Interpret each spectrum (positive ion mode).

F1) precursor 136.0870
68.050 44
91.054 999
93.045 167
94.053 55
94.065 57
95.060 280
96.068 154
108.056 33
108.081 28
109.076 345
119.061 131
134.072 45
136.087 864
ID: Ion formula C7H10N3+; adduct and structure open. Confidence 1.00. RT = 7.7 min.
Assigned peaks: 136.087 C7H10N3+ precursor; 119.061 C7H7N2+ (NH3 lost); 109.076 C6H9N2+ (HCN lost); 95.060 C5H7N2+ (C2H3N lost); 94.065 C6H8N+ (CH2N2 lost); 93.045 C5H5N2+ (C2H5N lost); 68.050 C4H6N+ (C3H4N2 lost)

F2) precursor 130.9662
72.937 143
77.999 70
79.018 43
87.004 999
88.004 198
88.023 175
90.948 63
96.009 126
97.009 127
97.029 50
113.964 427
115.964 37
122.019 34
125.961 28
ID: Likely iron adduct ion: FeC2H5NO2+. A better scan would help confirm this. Confidence 0.95. RT = 8.1 min

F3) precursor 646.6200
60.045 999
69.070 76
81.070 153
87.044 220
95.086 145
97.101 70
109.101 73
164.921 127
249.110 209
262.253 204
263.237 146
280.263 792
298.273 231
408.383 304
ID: Small ions: 109.101 C8H13+, 97.101 C7H13+, 95.086 C7H11+, 87.044 C4H7O2+, 81.070 C6H9+, 69.070 C5H9+, 60.045 C2H6NO+. RT = 7.6 min

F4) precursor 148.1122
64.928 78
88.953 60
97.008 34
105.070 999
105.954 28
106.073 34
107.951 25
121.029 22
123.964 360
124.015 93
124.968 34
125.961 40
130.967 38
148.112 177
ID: Best ion formula, uncertain: C10H14N+. The call may need more than this one scan. Confidence 0.83. RT = 7.9 min.
Assigned peaks: 148.112 C10H14N+ precursor; 105.070 C8H9+ (C2H5N lost)

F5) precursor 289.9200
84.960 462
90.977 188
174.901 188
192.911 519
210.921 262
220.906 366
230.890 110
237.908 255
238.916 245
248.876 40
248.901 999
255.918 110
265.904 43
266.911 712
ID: Reads as inorganic or metal-containing ion. Confidence 0.80. RT = 8.1 min

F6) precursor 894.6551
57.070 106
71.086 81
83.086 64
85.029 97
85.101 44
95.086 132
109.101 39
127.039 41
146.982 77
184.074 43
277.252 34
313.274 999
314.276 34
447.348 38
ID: Small ions: 95.086 C7H11+, 85.029 C4H5O2+, 83.086 C6H11+, 71.086 C5H11+, 57.070 C4H9+. RT = 7.7 min

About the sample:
Sample origin: Homo sapiens
Instrument: Q Exactive
Sample: extract: ethanol-water (9:1); clinical group: healthy; method: C18 positive ESI, Q Exactive; material: vagina
Project: Amerindians UrbanizationGradient
Keywords: feces, urine, skin, urban
